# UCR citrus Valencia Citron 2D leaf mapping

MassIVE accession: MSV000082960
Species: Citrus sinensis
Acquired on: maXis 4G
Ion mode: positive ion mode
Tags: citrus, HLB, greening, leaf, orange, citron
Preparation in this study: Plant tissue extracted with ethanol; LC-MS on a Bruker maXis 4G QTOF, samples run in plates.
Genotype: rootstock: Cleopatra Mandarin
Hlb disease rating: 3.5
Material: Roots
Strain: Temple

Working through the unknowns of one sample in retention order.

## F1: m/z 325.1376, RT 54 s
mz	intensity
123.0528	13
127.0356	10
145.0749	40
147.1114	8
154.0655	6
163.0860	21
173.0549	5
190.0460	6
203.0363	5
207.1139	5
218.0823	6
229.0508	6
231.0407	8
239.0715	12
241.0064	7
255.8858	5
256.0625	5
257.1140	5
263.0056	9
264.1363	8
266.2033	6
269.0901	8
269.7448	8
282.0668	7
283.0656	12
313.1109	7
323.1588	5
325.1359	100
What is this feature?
Composition C15H21N2O6+; not identified further. This scan alone may not settle the call.

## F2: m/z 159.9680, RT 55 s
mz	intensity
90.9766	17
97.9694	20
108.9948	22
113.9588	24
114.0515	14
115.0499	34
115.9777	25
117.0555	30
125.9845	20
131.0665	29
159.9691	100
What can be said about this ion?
Likely inorganic or metal-containing ion. This scan alone may not settle the call.

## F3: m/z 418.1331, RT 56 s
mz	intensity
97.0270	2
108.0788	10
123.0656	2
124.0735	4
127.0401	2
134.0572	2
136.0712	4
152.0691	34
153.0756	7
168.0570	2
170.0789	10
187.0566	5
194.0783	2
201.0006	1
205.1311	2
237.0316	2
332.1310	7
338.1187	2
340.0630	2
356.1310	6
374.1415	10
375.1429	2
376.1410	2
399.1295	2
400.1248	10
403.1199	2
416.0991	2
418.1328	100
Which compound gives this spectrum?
Ion C17H24NO11+, likely [M+H]+ of C17H23NO11; structure open. Class: Pyridines and derivatives.
Peaks: m/z 97.0270 C5H5O2+ | m/z 108.0788 C7H10N+ | m/z 124.0735 C7H10NO+ | m/z 152.0691 C8H10NO2+ | m/z 153.0756 C5H13O5+ | m/z 170.0789 C8H12NO3+ | m/z 194.0783 C10H12NO3+ | m/z 201.0006 C7H5O7+ | m/z 332.1310 C14H22NO8+ | m/z 340.0630 C14H14NO9+ | m/z 356.1310 C16H22NO8+ | m/z 374.1415 C16H24NO9+ | m/z 418.1328 C17H24NO11+ (precursor)
Possible structures for C17H23NO11 [M+H]+ (probability): Cc1ncc(COC2OC(COC(=O)CC(=O)O)C(O)C(O)C2O)c(CO)c1O, p=38% | other, p=62%

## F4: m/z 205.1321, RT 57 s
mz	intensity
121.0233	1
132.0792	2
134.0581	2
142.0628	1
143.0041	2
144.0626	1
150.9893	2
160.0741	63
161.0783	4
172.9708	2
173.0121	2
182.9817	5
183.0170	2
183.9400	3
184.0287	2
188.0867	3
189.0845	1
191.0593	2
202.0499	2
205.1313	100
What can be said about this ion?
Composition C12H17N2O+; not identified further. This scan alone may not settle the call.
Peaks: m/z 160.0741 C10H10NO+ | m/z 205.1313 C12H17N2O+ (precursor)
Possible structures for C12H16N2O [M+H]+ (probability): Psilocin, CN(C)CCc1c[nH]c2cccc(O)c12, p=5% | 5-Methoxygramine, COc1ccc2[nH]cc(CN(C)C)c2c1, p=3% | Bufotenine, CN(C)CCc1c[nH]c2ccc(O)cc12, p=3% | other, p=89%

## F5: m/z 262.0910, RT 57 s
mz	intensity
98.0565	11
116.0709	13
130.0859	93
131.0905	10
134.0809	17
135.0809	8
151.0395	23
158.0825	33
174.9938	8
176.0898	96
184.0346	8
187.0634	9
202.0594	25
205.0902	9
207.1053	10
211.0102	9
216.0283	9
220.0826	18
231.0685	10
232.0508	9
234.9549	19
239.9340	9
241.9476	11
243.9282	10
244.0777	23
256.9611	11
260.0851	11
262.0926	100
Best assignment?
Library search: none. Formula: undetermined. Precursor loses C3H2O3 to 176.0898. Low-mass fragments fit 134.0809 C5H12NO3+, 130.0859 C6H12NO2+, 116.0709 C5H10NO2+.

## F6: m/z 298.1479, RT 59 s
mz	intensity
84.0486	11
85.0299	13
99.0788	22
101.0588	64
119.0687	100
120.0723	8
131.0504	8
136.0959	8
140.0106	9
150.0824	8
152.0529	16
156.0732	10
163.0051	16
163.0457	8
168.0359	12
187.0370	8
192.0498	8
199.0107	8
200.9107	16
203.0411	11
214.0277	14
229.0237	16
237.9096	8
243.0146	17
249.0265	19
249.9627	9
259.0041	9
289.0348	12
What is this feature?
Best ion formula, uncertain: C11H24NO8+.
Peaks: m/z 99.0788 C6H11O+ | m/z 101.0588 C5H9O2+ | m/z 119.0687 C5H11O3+
Possible structures for C11H20O8 [M+NH4]+ (probability): COC(=O)CCCOC1OC(CO)C(O)C(O)C1O, p=9% | COC(=O)CC(C)OC1OC(CO)C(O)C(O)C1O, p=7% | CCCCOC(=O)OC1OC(CO)C(O)C(O)C1O, p=4% | other, p=80%

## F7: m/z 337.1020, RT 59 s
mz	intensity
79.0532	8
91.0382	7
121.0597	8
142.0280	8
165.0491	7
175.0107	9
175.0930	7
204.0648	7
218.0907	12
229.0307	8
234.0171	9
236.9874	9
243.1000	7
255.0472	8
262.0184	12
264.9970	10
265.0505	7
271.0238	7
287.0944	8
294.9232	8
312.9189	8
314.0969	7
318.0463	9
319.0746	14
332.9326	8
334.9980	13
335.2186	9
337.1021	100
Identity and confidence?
Best ion formula, uncertain: C18H18NaO5+. Another ion of the same compound would help confirm this.

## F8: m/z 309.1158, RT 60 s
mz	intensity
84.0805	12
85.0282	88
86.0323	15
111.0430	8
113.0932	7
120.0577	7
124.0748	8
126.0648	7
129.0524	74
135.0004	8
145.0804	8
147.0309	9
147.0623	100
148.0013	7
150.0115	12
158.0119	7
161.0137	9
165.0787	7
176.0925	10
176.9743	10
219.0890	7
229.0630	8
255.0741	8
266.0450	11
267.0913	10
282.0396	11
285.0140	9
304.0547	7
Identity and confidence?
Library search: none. Formula: undetermined. Precursor loses C6H10O5 to 147.0623, C6H12O6 to 129.0524. Low-mass fragments fit 85.0282 C4H5O2+, 84.0805 C5H10N+.

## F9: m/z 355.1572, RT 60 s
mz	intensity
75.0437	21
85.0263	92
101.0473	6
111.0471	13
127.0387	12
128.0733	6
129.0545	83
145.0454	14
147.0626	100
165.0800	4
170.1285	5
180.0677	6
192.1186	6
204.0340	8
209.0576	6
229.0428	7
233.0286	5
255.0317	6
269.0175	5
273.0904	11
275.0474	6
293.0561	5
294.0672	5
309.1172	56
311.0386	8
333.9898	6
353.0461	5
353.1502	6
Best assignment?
Best ion formula, uncertain: C14H27O10+. This scan alone may not settle the call. Much of the strong signal is not assigned to this ion.

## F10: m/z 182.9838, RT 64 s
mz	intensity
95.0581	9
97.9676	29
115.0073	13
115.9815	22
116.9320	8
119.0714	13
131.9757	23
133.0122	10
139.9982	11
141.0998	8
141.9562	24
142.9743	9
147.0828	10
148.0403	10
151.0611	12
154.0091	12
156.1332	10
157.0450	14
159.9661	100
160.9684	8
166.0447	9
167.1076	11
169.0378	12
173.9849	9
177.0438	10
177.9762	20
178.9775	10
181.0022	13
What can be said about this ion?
Likely inorganic or metal-containing ion. This scan alone may not settle the call.

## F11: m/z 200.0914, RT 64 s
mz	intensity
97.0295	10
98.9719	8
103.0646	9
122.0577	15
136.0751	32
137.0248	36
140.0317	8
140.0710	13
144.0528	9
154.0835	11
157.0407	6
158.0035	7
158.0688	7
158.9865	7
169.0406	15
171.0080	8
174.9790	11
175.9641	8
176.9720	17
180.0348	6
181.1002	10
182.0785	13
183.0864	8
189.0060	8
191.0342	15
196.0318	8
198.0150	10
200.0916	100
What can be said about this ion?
Best ion formula, uncertain: C9H14NO4+. This scan alone may not settle the call.

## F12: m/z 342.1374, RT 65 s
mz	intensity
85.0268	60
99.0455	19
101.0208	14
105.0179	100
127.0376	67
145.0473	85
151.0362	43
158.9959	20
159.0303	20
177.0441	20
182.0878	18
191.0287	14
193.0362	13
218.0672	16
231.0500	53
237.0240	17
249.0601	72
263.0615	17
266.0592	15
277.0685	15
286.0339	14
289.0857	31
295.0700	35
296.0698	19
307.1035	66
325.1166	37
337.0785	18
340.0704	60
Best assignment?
Best ion formula, uncertain: C12H24NO10+.

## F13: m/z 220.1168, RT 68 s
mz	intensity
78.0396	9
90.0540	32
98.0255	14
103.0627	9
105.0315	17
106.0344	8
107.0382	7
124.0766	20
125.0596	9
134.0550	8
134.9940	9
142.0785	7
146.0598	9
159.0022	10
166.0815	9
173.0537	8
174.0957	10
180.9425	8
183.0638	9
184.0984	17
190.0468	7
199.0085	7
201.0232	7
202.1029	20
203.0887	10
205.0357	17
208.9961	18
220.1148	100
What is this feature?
Tentatively pantothenic acid, CC(C)(CO)C(O)C(=O)NCCC(=O)O (C9H17NO5, [M+H]+).

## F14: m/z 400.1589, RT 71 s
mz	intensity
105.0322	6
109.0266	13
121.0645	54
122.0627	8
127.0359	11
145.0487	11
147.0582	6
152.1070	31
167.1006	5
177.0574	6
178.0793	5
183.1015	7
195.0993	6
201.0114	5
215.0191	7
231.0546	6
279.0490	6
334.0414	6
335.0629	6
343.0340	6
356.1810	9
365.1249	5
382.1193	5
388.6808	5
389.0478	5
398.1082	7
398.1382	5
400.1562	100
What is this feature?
Ion C18H26NO9+, likely [M+H]+ of C18H25NO9; structure open. Class: Organooxygen compounds. This scan alone may not settle the call.
Peaks: m/z 105.0322 C7H5O+ | m/z 109.0266 C6H5O2+ | m/z 121.0645 C8H9O+ | m/z 145.0487 C6H9O4+ | m/z 152.1070 C9H14NO+ | m/z 183.1015 C10H15O3+ | m/z 195.0993 C11H15O3+ | m/z 400.1562 C18H26NO9+ (precursor)
Possible structures for C18H25NO9 [M+H]+ (probability): CNCCc1ccc(OC2OC(COC(=O)CC(=O)O)C(O)C(O)C2O)cc1 (in silico), p=18% | other, p=82%

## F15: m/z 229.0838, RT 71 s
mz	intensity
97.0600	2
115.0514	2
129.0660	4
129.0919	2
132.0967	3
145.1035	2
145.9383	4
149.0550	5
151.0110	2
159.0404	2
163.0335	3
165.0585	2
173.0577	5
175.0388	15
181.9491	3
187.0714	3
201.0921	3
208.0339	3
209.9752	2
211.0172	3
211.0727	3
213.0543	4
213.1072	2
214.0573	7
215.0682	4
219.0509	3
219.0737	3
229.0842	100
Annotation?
Composition C14H13O3+; not identified further.

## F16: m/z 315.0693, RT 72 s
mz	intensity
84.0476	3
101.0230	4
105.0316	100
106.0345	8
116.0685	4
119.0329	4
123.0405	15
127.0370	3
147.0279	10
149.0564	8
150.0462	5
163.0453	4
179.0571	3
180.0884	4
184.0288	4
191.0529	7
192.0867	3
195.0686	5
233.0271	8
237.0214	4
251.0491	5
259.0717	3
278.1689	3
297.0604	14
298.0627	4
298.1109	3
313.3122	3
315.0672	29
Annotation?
Tentatively 2-benzoyloxy-3,4,5-trihydroxyhexanedioic acid, O=C(OC(C(=O)O)C(O)C(O)C(O)C(=O)O)c1ccccc1 (C13H14O9, [M+H]+).
Peaks: m/z 105.0316 C7H5O+ | m/z 147.0279 C5H7O5+ | m/z 191.0529 C7H11O6+ | m/z 233.0271 C8H9O8+ | m/z 297.0604 C13H13O8+ | m/z 315.0672 C13H15O9+ (precursor)
Possible structures for C13H14O9 [M+H]+ (probability): 2-benzoyloxy-3,4,5-trihydroxyhexanedioic acid, O=C(OC(C(=O)O)C(O)C(O)C(O)C(=O)O)c1ccccc1, p=61% | other, p=39%

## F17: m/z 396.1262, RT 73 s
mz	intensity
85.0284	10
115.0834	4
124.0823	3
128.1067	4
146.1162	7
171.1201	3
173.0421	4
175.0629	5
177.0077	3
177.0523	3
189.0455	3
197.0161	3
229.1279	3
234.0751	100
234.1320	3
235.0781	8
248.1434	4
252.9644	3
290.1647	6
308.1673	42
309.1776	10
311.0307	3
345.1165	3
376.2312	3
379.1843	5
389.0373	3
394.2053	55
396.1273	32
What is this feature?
Ion C18H22NO9+, likely [M+H]+ of C18H21NO9; structure open. This scan alone may not settle the call.
Peaks: m/z 85.0284 C4H5O2+ | m/z 146.1162 C7H16NO2+ | m/z 234.0751 C12H12NO4+ | m/z 396.1273 C18H22NO9+ (precursor)

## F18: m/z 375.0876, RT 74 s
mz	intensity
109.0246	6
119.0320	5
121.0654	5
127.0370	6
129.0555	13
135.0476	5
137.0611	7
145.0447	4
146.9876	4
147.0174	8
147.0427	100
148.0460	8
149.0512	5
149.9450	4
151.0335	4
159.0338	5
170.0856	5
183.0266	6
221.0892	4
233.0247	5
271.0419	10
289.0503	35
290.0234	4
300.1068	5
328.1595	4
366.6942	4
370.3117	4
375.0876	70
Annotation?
Ion C13H20NaO11+, likely [M+Na]+ of C13H20O11; structure open. This scan alone may not settle the call.
Peaks: m/z 109.0246 C4H6NaO2+ | m/z 119.0320 C4H7O4+ | m/z 127.0370 C6H7O3+ | m/z 147.0427 C9H7O2+ | m/z 183.0266 C8H7O5+ | m/z 233.0247 C6H10NaO8+ | m/z 289.0503 C9H14NaO9+ | m/z 375.0876 C13H20NaO11+ (precursor)
Possible structures for C13H20O11 [M+Na]+ (probability): CC(C)(OC1OC(COC(=O)CC(=O)O)C(O)C(O)C1O)C(=O)O (in silico), p=10% | other, p=90%

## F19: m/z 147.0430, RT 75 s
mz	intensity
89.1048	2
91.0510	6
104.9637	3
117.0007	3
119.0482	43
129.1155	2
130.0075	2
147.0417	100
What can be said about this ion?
Composition C9H7O2+; not identified further. This scan alone may not settle the call.
Peaks: m/z 119.0482 C8H7O+ | m/z 147.0417 C9H7O2+ (precursor)
